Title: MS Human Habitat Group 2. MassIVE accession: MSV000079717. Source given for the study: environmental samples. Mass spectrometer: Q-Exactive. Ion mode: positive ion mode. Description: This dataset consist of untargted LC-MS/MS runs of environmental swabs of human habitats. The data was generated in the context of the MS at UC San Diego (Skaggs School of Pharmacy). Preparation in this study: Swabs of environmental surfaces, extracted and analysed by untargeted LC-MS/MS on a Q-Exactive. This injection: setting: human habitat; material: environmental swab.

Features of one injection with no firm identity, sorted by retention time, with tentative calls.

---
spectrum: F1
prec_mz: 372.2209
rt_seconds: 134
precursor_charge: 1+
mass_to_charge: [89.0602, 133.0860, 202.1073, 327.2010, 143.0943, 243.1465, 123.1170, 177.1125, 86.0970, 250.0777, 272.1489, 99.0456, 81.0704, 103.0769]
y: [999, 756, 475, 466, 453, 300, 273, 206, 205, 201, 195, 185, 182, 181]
ion: ["C4H9O2+", "C6H13O3+", "C9H16NO4+", "C14H31O8+ (CH3NO lost)", null, null, "C9H15+", "C8H17O4+", null, null, "C13H22NO5+", null, "C6H9+", null]
Result: Best ion formula, uncertain: C15H34NO9+.

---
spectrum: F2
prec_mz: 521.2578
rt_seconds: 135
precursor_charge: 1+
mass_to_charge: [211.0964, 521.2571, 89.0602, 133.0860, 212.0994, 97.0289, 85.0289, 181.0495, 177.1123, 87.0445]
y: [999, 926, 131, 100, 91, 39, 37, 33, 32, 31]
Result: Low-mass fragments fit 133.0860 C6H13O3+, 89.0602 C4H9O2+.

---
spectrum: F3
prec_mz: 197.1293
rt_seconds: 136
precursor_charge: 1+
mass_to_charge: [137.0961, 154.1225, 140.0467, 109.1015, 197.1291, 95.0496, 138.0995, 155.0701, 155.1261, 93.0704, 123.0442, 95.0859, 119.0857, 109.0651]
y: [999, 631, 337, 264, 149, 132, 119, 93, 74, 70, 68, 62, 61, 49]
ion: ["C9H13O+ (CH4N2O lost)", "C9H16NO+ (HNCO lost)", null, "C8H13+ (C2H4N2O2 lost)", "precursor", "C6H7O+", null, null, null, "C7H9+", "C7H7O2+ (C3H10N2 lost)", "C7H11+", "C9H11+ (CH6N2O2 lost)", "C7H9O+ (C3H8N2O lost)"]
Result: Likely formula C10H16N2O2 ([M+H]+, ion C10H17N2O2+).

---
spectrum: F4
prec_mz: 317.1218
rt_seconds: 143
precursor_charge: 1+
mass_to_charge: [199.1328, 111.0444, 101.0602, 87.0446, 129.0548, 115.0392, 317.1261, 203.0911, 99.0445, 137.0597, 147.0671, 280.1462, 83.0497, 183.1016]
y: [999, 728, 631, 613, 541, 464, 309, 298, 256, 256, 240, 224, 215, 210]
ion: ["C11H19O3+", "C6H7O2+", "C5H9O2+", "C4H7O2+", "C6H9O3+", "C5H7O3+", "precursor", "C9H15O5+", "C5H7O2+", "C8H9O2+", null, null, "C5H7O+", "C10H15O3+"]
Result: Best ion formula, uncertain: C14H21O8+.

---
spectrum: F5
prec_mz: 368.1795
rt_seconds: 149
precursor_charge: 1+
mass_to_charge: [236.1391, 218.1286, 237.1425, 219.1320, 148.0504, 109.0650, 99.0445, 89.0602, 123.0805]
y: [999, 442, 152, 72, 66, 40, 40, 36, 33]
ion: ["C12H18N3O2+", "C12H16N3O+", null, null, "C7H6N3O+", "C7H9O+", null, null, null]
Result: Likely formula C17H25N3O6 ([M+H]+, ion C17H26N3O6+). Class: Pyrimidine nucleosides.
Chance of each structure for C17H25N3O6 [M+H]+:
  CCCCCC(O)c1cnc2ccn(C3OC(CO)C(O)C3O)c(=O)n12 (in silico) 0.15
  something else 0.85

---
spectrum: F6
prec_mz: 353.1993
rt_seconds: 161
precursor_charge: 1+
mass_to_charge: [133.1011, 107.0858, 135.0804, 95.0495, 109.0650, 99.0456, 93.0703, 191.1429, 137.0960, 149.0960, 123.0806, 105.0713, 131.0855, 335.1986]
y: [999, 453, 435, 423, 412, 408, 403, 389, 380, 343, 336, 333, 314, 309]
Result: Low-mass fragments fit 149.0960 C10H13O+, 137.0960 C9H13O+, 133.1011 C10H13+, 131.0855 C10H11+, 109.0650 C7H9O+, 107.0858 C8H11+, 95.0495 C6H7O+, 93.0703 C7H9+.

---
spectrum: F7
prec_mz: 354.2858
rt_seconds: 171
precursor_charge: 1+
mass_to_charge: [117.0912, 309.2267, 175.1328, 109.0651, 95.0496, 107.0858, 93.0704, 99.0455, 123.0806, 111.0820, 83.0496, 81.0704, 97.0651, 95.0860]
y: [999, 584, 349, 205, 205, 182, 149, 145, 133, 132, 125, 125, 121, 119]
ion: ["C6H13O2+", "C15H33O6+ (C2H7N lost)", "C9H19O3+", "C7H9O+", "C6H7O+", "C8H11+", "C7H9+", null, null, null, "C5H7O+", "C6H9+", "C6H9O+", "C7H11+"]
Result: Likely formula C17H36O6 ([M+NH4]+, ion C17H40NO6+).
Chance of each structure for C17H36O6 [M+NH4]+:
  CCOCC(C)OCC(C)OCC(C)OCC(C)OCC(C)O 0.17
  CCOC(C)COC(C)COC(C)COC(C)COC(C)CO 0.05
  something else 0.78

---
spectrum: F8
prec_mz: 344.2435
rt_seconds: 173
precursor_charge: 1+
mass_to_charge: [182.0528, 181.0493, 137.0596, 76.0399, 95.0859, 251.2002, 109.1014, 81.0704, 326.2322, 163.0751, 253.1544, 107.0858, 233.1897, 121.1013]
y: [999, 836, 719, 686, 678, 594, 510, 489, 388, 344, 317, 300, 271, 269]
ion: [null, "C9H9O4+", "C8H9O2+", "C2H6NO2+", "C7H11+", "C16H27O2+ (C2H7NO3 lost)", "C8H13+", "C6H9+", "C18H32NO4+ (H2O lost)", "C10H11O2+", null, "C8H11+", "C16H25O+", "C9H13+"]
Result: Best ion formula, uncertain: C18H34NO5+.
Chance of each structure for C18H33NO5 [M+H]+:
  O=C(O)CNC(=O)CCCCCCCCC(=O)CCCCCCO (in silico) 0.13
  something else 0.87

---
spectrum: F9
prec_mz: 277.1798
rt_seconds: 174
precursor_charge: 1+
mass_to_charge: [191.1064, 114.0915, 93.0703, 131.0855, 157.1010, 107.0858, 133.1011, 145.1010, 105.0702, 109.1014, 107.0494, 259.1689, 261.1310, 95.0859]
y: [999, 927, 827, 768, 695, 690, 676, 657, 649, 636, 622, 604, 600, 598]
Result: Neutral losses: H2O to 259.1689. Low-mass fragments fit 157.1010 C12H13+, 145.1010 C11H13+, 133.1011 C10H13+, 131.0855 C10H11+, 114.0915 C6H12NO+, 109.1014 C8H13+, 107.0858 C8H11+, 107.0494 C7H7O+, 105.0702 C8H9+, 95.0859 C7H11+, 93.0703 C7H9+.

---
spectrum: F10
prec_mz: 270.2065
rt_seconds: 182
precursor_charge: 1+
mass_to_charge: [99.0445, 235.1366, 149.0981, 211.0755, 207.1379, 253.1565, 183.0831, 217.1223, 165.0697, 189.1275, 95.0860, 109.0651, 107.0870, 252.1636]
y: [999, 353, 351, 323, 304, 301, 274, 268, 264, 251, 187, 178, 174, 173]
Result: Best ion formula, uncertain: C15H28NO3+.

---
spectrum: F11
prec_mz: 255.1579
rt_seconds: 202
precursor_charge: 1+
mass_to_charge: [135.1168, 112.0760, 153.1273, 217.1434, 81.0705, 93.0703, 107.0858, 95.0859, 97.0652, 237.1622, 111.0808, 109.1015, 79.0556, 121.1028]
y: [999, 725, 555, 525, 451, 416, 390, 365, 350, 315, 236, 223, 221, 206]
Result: Low-mass fragments fit 153.1273 C10H17O+, 135.1168 C10H15+, 111.0808 C7H11O+, 109.1015 C8H13+, 107.0858 C8H11+, 97.0652 C6H9O+, 95.0859 C7H11+, 93.0703 C7H9+, 81.0705 C6H9+.

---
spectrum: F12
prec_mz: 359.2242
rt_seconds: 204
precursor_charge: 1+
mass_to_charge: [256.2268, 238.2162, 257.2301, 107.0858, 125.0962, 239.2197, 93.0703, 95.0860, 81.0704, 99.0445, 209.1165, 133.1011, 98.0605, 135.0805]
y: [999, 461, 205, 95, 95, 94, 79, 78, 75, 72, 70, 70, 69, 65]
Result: Low-mass fragments fit 133.1011 C10H13+, 107.0858 C8H11+, 99.0445 C5H7O2+, 98.0605 C5H8NO+, 95.0860 C7H11+, 93.0703 C7H9+, 81.0704 C6H9+.

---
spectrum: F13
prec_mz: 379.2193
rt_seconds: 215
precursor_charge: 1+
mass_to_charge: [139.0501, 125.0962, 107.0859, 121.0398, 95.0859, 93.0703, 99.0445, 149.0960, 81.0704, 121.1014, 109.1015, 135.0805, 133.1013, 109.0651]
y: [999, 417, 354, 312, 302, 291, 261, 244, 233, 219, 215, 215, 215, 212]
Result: Low-mass fragments fit 149.0960 C10H13O+, 139.0501 C6H7N2O2+, 133.1013 C10H13+, 121.1014 C9H13+, 109.1015 C8H13+, 109.0651 C7H9O+, 107.0859 C8H11+, 99.0445 C5H7O2+, 95.0859 C7H11+, 93.0703 C7H9+, 81.0704 C6H9+.

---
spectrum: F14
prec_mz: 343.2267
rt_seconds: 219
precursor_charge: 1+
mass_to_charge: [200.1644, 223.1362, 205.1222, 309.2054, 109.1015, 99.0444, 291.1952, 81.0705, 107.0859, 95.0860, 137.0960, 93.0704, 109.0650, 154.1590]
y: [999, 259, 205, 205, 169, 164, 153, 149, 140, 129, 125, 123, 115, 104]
ion: [null, null, "C13H17O2+", null, "C8H13+", "C5H7O2+", "C18H27O3+ (C4H4 lost)", "C6H9+", "C8H11+", "C7H11+", "C9H13O+", "C7H9+", "C7H9O+", null]
Result: Best ion formula, uncertain: C22H31O3+.

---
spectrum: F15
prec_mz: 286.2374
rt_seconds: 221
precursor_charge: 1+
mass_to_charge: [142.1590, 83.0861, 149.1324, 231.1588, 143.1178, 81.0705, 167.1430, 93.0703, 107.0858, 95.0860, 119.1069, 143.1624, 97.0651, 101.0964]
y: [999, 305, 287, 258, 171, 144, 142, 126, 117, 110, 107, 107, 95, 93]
ion: ["C9H20N+", "C6H11+", "C11H17+", null, null, "C6H9+", "C11H19O+", "C7H9+", "C8H11+", "C7H11+", "C6H15O2+", null, "C6H9O+", "C6H13O+"]
Result: Best ion formula, uncertain: C16H32NO3+.

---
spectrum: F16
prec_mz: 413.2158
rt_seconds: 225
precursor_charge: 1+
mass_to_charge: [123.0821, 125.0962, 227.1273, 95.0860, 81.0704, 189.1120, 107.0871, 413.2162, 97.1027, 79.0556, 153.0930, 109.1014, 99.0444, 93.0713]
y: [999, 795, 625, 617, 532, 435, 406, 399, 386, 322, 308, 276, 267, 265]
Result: Low-mass fragments fit 109.1014 C8H13+, 99.0444 C5H7O2+, 95.0860 C7H11+, 81.0704 C6H9+.

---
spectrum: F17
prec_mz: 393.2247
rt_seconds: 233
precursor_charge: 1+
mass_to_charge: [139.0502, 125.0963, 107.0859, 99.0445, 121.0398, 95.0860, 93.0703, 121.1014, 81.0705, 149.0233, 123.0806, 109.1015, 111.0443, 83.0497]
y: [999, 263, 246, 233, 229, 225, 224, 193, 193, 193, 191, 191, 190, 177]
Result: Low-mass fragments fit 139.0502 C6H7N2O2+, 121.1014 C9H13+, 111.0443 C6H7O2+, 109.1015 C8H13+, 107.0859 C8H11+, 99.0445 C5H7O2+, 95.0860 C7H11+, 93.0703 C7H9+, 83.0497 C5H7O+, 81.0705 C6H9+. Candidate ion formulas, none certain: C18H29N6O4+ (score 0.18, explains 100%).

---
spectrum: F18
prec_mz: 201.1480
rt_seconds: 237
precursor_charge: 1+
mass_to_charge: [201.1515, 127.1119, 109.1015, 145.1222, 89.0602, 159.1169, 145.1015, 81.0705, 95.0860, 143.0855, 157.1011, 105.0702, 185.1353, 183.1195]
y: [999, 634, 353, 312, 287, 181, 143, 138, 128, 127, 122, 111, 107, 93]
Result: Low-mass fragments fit 145.1222 C8H17O2+, 127.1119 C8H15O+, 109.1015 C8H13+, 95.0860 C7H11+, 89.0602 C4H9O2+, 81.0705 C6H9+. Possible markers: 89.0602 (polyethylene glycol unit). Candidate ion formulas, none certain: C11H21O3+ (score 0.49, explains 66%).

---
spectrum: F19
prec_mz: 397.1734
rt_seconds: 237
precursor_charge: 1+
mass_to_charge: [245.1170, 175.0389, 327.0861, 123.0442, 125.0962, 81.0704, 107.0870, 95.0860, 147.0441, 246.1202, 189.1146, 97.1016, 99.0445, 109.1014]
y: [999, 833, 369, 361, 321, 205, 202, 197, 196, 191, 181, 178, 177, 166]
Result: Low-mass fragments fit 123.0442 C7H7O2+, 109.1014 C8H13+, 99.0445 C5H7O2+, 97.1016 C7H13+, 95.0860 C7H11+, 81.0704 C6H9+. Candidate ion formulas, none certain: C20H26N2NaO5+ (score 0.11, explains 89%).

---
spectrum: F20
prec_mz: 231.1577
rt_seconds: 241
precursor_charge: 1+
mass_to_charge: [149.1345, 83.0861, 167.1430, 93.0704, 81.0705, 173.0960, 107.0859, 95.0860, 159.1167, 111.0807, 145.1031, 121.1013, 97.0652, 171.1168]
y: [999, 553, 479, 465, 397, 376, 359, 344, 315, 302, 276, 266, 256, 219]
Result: Neutral losses: CH2O2 + H2O to 167.1430. Low-mass fragments fit 167.1430 C11H19O+, 111.0807 C7H11O+, 97.0652 C6H9O+, 95.0860 C7H11+, 83.0861 C6H11+, 81.0705 C6H9+.

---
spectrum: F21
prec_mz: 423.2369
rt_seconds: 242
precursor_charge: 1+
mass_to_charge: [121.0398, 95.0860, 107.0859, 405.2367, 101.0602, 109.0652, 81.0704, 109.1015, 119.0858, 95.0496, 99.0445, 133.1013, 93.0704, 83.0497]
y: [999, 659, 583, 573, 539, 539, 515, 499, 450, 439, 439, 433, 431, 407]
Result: Low-mass fragments fit 133.1013 C10H13+, 119.0858 C9H11+, 109.1015 C8H13+, 109.0652 C7H9O+, 107.0859 C8H11+, 101.0602 C5H9O2+, 99.0445 C5H7O2+, 95.0860 C7H11+, 95.0496 C6H7O+, 93.0704 C7H9+, 83.0497 C5H7O+, 81.0704 C6H9+.

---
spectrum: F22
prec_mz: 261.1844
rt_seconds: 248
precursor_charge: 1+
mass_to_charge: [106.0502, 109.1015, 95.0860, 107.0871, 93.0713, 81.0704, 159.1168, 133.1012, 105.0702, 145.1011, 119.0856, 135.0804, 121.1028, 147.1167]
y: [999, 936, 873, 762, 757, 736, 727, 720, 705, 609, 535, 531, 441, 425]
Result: Low-mass fragments fit 159.1168 C12H15+, 147.1167 C11H15+, 145.1011 C11H13+, 133.1012 C10H13+, 119.0856 C9H11+, 109.1015 C8H13+, 105.0702 C8H9+, 95.0860 C7H11+, 81.0704 C6H9+.

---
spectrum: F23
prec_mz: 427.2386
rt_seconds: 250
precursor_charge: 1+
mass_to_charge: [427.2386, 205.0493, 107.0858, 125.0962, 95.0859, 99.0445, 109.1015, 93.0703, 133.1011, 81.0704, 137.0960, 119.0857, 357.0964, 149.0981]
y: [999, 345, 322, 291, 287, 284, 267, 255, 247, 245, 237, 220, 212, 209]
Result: Low-mass fragments fit 137.0960 C9H13O+, 133.1011 C10H13+, 119.0857 C9H11+, 109.1015 C8H13+, 107.0858 C8H11+, 99.0445 C5H7O2+, 95.0859 C7H11+, 93.0703 C7H9+, 81.0704 C6H9+.

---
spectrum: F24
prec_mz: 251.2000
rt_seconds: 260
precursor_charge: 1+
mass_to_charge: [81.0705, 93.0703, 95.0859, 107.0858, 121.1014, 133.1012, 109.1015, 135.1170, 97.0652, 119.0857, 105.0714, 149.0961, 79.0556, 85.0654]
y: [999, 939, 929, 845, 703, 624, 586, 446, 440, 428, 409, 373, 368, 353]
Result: Candidate ion formulas, none certain: C16H27O2+ (score 0.68, explains 79%). If C16H27O2+: fragment formulas: 149.0961 C10H13O+, 135.1170 C10H15+, 133.1012 C10H13+, 121.1014 C9H13+, 119.0857 C9H11+, 109.1015 C8H13+, 107.0858 C8H11+, 97.0652 C6H9O+, 95.0859 C7H11+, 93.0703 C7H9+, 85.0654 C5H9O+, 81.0705 C6H9+.

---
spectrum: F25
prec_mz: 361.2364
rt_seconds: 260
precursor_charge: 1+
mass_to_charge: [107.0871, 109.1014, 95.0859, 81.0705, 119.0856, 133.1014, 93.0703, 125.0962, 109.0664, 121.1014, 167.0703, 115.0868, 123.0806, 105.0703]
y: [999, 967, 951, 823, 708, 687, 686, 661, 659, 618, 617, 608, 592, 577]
ion: [null, "C8H13+", "C7H11+", "C6H9+", "C9H11+", "C10H13+", "C7H9+", null, null, "C9H13+", "C9H11O3+", null, null, "C8H9+"]
Result: Best ion formula, uncertain: C20H34NaO4+.

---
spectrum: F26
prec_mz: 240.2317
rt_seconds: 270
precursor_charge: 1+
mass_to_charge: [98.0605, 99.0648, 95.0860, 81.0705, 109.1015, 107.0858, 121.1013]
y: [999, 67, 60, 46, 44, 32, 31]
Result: Candidate ion formulas, none certain: C15H30NO+ (score 0.83, explains 84%). If C15H30NO+: assigned ions: 109.1015 C8H13+, 98.0605 C5H8NO+, 95.0860 C7H11+, 81.0705 C6H9+.

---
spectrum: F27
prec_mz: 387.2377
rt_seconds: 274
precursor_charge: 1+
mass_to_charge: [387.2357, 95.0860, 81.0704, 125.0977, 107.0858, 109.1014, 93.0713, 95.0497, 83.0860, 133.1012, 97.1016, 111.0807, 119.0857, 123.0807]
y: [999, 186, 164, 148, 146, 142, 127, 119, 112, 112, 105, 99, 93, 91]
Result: Low-mass fragments fit 133.1012 C10H13+, 119.0857 C9H11+, 111.0807 C7H11O+, 109.1014 C8H13+, 107.0858 C8H11+, 97.1016 C7H13+, 95.0860 C7H11+, 95.0497 C6H7O+, 83.0860 C6H11+, 81.0704 C6H9+.

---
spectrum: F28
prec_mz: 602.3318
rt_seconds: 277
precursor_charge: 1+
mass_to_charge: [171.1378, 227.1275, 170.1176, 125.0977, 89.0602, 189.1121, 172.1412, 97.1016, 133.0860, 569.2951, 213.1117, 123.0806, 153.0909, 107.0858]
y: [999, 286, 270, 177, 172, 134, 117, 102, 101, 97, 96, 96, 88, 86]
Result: Candidate ion formulas, none certain: C33H48NO9+ (score 0.59, explains 85%). If C33H48NO9+: main product ions: 227.1275 C12H19O4+, 213.1117 C11H17O4+, 189.1121 C9H17O4+, 171.1378 C10H19O2+, 170.1176 C9H16NO2+, 153.0909 C9H13O2+, 107.0858 C8H11+, 97.1016 C7H13+.

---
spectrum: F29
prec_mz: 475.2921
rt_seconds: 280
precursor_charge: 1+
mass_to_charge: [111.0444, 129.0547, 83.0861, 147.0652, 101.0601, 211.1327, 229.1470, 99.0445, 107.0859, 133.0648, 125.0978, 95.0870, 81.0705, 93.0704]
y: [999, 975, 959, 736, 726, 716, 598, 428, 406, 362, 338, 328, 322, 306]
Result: Low-mass fragments fit 129.0547 C6H9O3+, 111.0444 C6H7O2+, 107.0859 C8H11+, 101.0601 C5H9O2+, 99.0445 C5H7O2+, 93.0704 C7H9+, 83.0861 C6H11+, 81.0705 C6H9+. Candidate ion formulas, none certain: C25H39N4O5+ (score 0.20, explains 84%).
